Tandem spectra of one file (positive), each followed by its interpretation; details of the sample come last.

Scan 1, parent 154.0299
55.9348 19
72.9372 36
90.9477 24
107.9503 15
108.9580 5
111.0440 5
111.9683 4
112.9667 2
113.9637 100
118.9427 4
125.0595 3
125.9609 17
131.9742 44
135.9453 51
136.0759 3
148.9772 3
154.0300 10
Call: Reads as inorganic or metal-containing ion. Confidence 0.80. Eluted at 1.3 min.

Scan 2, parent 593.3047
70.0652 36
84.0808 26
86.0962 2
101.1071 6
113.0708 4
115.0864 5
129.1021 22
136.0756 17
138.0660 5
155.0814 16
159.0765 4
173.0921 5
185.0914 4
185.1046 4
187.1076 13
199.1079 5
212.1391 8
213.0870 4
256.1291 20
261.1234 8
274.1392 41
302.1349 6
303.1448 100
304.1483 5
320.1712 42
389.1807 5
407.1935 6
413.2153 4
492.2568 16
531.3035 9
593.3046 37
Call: Fragments with one fitting formula: 173.0921 C7H13N2O3+, 155.0814 C7H11N2O2+, 136.0756 C8H10NO+, 129.1021 C6H13N2O+, 115.0864 C5H11N2O+, 101.1071 C5H13N2+, 84.0808 C5H10N+, 70.0652 C4H8N+. Often a marker: 136.0756 (tyrosine immonium), 84.0808 (lysine or pipecolate immonium), 70.0652 (proline immonium); isomers are possible. Eluted at 2.2 min.

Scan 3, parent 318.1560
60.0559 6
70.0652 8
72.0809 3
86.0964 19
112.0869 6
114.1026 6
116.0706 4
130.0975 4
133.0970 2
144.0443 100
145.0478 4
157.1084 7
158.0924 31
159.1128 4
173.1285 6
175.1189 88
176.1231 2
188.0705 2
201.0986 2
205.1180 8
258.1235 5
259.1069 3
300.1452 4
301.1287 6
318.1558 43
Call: Tentatively N-(1H-indolyl-3-carbonyl)-arginine (2), N=C(N)NCCCC(NC(=O)c1c[nH]c2ccccc12)C(=O)O (C15H19N5O3, [M+H]+). Confidence 0.51. Eluted at 2.9 min.
Structure candidates for C15H19N5O3 [M+H]+, most likely first: 51% N-(1H-indolyl-3-carbonyl)-arginine (2), N=C(N)NCCCC(NC(=O)c1c[nH]c2ccccc12)C(=O)O; 49% not listed
Assigned peaks: 70.0652 C4H8N+; 86.0964 C5H12N+; 112.0869 C5H10N3+; 114.1026 C5H12N3+; 116.0706 C5H10NO2+; 144.0443 C9H6NO+; 157.1084 C6H13N4O+; 158.0924 C6H12N3O2+; 159.1128 C7H15N2O2+; 175.1189 C6H15N4O2+; 258.1235 C14H16N3O2+ (loss of CH4N2O); 301.1287 C15H17N4O3+ (loss of NH3); 318.1558 C15H20N5O3+ precursor

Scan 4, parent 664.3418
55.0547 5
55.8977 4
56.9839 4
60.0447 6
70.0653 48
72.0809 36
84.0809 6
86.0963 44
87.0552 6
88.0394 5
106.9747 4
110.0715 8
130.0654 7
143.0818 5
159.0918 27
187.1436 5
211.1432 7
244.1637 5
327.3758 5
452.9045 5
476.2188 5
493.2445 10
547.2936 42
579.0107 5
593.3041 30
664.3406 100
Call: Fragments with one fitting formula: 159.0918 C10H11N2+, 143.0818 C6H11N2O2+, 130.0654 C9H8N+, 110.0715 C5H8N3+, 88.0394 C3H6NO2+, 87.0552 C3H7N2O+, 86.0963 C5H12N+, 84.0809 C5H10N+, 72.0809 C4H10N+, 70.0653 C4H8N+, 60.0447 C2H6NO+, 55.0547 C4H7+. Often a marker: 159.0918 (tryptophan immonium), 110.0715 (histidine immonium), 86.0963 (leucine or isoleucine immonium); isomers are possible. Eluted at 3.3 min.

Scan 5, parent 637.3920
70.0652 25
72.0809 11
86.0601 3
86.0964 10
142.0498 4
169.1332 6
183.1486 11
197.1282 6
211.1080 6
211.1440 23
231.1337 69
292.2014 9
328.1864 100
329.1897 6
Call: Tentative composition C31H53N6O8+. This ion alone may not settle the call. Confidence 0.78. Eluted at 3.4 min.
Assigned peaks: 70.0652 C4H8N+; 72.0809 C4H10N+; 86.0964 C5H12N+; 169.1332 C9H17N2O+; 183.1486 C10H19N2O+; 197.1282 C10H17N2O2+; 211.1080 C10H15N2O3+; 211.1440 C11H19N2O2+; 231.1337 C10H19N2O4+; 292.2014 C16H26N3O2+; 328.1864 C15H26N3O5+

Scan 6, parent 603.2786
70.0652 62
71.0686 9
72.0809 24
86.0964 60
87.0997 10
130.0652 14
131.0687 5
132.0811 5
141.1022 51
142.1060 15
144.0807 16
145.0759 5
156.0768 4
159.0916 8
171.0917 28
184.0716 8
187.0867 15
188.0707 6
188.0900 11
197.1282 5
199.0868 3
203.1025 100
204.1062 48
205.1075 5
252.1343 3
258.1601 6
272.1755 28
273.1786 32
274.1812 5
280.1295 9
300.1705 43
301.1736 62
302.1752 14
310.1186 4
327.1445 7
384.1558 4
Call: Fragments with one fitting formula: 171.0917 C11H11N2+, 159.0916 C10H11N2+, 145.0759 C9H9N2+, 144.0807 C10H10N+, 141.1022 C7H13N2O+, 130.0652 C9H8N+, 86.0964 C5H12N+, 72.0809 C4H10N+, 70.0652 C4H8N+. Often a marker: 70.0652 (proline immonium); isomers are possible. Eluted at 3.5 min.

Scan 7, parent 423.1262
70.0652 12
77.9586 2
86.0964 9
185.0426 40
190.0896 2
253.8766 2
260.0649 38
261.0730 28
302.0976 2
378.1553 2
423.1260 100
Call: Losses from the precursor: C6H10O5 to 261.0730. Fragments with one fitting formula: 86.0964 C5H12N+, 70.0652 C4H8N+. Often a marker: 86.0964 (leucine or isoleucine immonium), 70.0652 (proline immonium); isomers are possible. Eluted at 3.6 min.

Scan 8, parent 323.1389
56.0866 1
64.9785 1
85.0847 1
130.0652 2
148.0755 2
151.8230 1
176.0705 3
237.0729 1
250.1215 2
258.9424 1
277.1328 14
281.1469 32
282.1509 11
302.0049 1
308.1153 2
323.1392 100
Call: Tentative composition C19H19N2O3+. Eluted at 3.9 min.

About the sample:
Study organism: Mammalia
Acquired on: Q Exactive
Study design: Fecal samples from 101 individuals of 25 zoo mammal species were profiled by untargeted LC-MS/MS, together with digested food samples and blanks. The study asks whether differences in gut microbiome composition between host species translate into differences in metabolome, and how host phylogeny, diet and gut morphology relate to it.
Method: LC-MS/MS, Q Exactive, DDA
Material: in vitro digested food
Extract: 50% methanol
Dataset: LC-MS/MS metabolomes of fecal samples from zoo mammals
